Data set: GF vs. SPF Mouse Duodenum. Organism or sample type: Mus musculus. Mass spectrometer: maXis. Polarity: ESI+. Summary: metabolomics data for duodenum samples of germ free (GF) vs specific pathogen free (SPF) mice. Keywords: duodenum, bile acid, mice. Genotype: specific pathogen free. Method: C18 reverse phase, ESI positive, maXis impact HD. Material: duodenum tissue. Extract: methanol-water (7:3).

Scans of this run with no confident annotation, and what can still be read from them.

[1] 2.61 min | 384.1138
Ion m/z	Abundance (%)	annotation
252.0740	100
162.0793	53	C9H10N2O+•
136.0596	35	C4H10NO4+
188.0525	26
192.0523	25	C7H6N5O2+
136.0417	17
120.0803	16	C8H10N+
136.0765	16	C8H10NO+
147.0414	15
108.0532	15
116.0757	14
130.0486	13
194.9185	13
127.0444	13
Which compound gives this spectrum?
Tentatively S-N6-succinyladenosine, O=C(O)CC(Nc1ncnc2c1ncn2C1OC(CO)C(O)C1O)C(=O)O (C14H17N5O8, [M+H]+).
Ranked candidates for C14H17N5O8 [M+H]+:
- S-N6-succinyladenosine, O=C(O)CC(Nc1ncnc2c1ncn2C1OC(CO)C(O)C1O)C(=O)O 54%
- other 46%

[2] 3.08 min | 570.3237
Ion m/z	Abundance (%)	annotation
215.1379	100
257.1244	21	C10H17N4O4+
229.1286	14	C9H17N4O3+
186.0890	13
216.1402	12
285.1548	12
328.1949	12	C9H26N7O6+
155.0805	11	C5H9N5O+•
356.1854	11
157.0971	9	C7H13N2O2+
311.1743	9
258.1280	9
110.0723	9
307.1675	8	C17H19N6+
Best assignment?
Ion formula probably C25H44N7O8+.

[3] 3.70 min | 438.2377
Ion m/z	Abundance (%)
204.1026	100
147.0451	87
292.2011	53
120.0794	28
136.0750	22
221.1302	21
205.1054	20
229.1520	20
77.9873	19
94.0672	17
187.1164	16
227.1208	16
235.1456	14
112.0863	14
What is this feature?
Tentatively Dicoumaroyl Spermidine, O=C(C=Cc1ccc(O)cc1)NCCCCNCCCNC(=O)C=Cc1ccc(O)cc1 (C25H31N3O4, [M+H]+).

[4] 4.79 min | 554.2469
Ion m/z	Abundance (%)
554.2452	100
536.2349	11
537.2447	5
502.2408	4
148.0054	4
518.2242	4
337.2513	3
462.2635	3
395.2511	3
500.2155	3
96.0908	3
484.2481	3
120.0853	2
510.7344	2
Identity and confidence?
Precursor loses 3 H2O to 500.2155. No confident formula. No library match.

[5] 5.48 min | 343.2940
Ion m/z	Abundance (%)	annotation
240.2320	100	C15H30NO+
241.2335	36
183.1760	12
107.0904	12
145.0547	10
289.0884	10
96.0927	10
111.8782	10
341.1598	10
95.0879	9
210.0980	9
109.0971	8
190.9537	8
189.0138	7
Which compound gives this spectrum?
Ion formula C19H39N2O3+; adduct and structure open. Likely class: Carboxylic acids and derivatives. This scan alone may not settle the call.

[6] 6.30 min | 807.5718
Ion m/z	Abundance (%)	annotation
415.2816	100	C24H40NaO4+
416.2839	37
433.2878	25
434.2928	20
357.2770	11	C22H38NaO2+
357.3296	11
98.9845	10
126.9503	10
805.2062	10
291.1538	9
276.2048	9
345.1795	9
404.7909	9
477.1801	9
Identity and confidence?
Ion formula probably C48H80NaO8+.

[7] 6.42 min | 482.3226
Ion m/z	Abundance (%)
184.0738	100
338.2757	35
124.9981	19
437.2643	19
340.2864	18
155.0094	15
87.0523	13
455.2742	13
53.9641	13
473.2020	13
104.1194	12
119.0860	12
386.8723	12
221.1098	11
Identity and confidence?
Precursor loses C2H7N to 437.2643. Fragments with one fitting formula: 119.0860 C9H11+. No confident formula. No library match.

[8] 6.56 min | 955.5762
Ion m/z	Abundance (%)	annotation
478.2933	100
479.3063	46
542.3280	39
460.2818	36	C23H43NO6P+
337.2729	35	C21H37O3+
520.3370	26
338.2742	25
483.2473	21
319.6991	16
477.3931	15	C30H53O4+
539.2854	15
568.3142	15
226.1515	15
233.2310	15
Best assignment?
Ion formula probably C46H89N2O14P2+. This scan alone may not settle the call.

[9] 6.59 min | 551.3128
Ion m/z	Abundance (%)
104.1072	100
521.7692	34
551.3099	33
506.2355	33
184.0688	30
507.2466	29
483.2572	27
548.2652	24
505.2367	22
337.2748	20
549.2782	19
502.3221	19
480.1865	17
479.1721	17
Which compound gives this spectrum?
Fragments with one fitting formula: 104.1072 C5H14NO+. Often a marker: 104.1072 (choline); isomers are possible. No confident formula. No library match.

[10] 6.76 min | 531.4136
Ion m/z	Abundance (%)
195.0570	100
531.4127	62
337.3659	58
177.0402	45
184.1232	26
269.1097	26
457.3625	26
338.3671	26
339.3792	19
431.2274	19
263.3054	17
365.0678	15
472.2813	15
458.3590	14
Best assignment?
No confident formula. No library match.

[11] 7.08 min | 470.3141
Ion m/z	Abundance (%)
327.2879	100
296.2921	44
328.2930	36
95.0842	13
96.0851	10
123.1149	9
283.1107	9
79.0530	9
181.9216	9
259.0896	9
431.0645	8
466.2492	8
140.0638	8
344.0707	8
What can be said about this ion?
No confident formula. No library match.

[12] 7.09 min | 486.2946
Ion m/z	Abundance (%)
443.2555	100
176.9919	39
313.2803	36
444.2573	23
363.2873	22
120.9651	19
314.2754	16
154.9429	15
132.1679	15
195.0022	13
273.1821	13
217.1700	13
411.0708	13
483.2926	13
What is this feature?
Ion formula probably C23H46NNaO6P+.

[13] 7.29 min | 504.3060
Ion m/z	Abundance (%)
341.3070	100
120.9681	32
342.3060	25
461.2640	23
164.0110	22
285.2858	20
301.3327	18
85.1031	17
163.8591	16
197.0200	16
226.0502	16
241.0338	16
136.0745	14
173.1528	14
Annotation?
Ion formula probably C23H48NNaO7P+.

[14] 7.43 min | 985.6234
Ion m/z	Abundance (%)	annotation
504.3049	100
505.3079	35
482.3238	20
524.3709	14
547.3561	11	C25H52N2NaO9+
546.3488	11
444.2495	10
443.2600	10
506.3167	8
342.1852	8	C24H24NO+
464.3134	8
526.2913	7
202.9821	6
278.1522	6
Best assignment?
Ion formula probably C46H96N2NaO14P2+. This scan alone may not settle the call.

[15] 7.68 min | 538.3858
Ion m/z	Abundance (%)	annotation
184.0730	100	C5H15NO4P+
355.3192	19	C22H43O3+
185.0770	13
125.0010	12
86.0998	11
369.3442	9
538.3858	9	C27H57NO7P+ precursor
356.3239	8
91.0590	8
357.3295	7
106.1114	7
186.0927	7
258.1079	6
44.9590	6
What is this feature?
A weak lead: LPC 19:0 or its isomer PC O-19:0, C27H56NO7P, [M+H]+.

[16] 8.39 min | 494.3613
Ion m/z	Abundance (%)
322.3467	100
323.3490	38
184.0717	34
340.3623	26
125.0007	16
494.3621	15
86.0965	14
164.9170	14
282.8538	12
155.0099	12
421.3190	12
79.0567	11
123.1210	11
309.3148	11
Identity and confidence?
Ion formula C25H53NO6P+; adduct and structure open.

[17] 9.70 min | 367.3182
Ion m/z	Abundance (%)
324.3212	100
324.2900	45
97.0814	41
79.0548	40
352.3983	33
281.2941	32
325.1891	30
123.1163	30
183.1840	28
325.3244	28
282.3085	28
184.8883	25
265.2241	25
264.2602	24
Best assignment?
Fragments with one fitting formula: 123.1163 C9H15+, 79.0548 C6H7+. No confident formula. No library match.

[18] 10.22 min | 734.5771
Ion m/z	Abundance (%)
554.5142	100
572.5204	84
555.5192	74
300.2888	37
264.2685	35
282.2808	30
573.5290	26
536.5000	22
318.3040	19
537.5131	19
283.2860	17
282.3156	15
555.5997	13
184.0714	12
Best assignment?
Likely formula C40H79NO10 ([M+H]+, ion C40H80NO10+).

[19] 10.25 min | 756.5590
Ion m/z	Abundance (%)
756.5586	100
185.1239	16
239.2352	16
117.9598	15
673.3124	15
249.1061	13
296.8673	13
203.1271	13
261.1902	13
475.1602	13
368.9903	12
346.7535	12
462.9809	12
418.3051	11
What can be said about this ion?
Ion formula C40H79NNaO10+; adduct and structure open. Another ion of the same compound would help confirm this. Some main peaks are unassigned, so the spectrum may be mixed.

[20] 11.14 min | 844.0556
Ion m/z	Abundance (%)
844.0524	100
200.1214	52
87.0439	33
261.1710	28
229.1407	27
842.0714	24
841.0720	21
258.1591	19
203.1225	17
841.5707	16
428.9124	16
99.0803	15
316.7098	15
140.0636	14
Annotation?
Fragments with one fitting formula: 99.0803 C6H11O+, 87.0439 C4H7O2+. No confident formula. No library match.
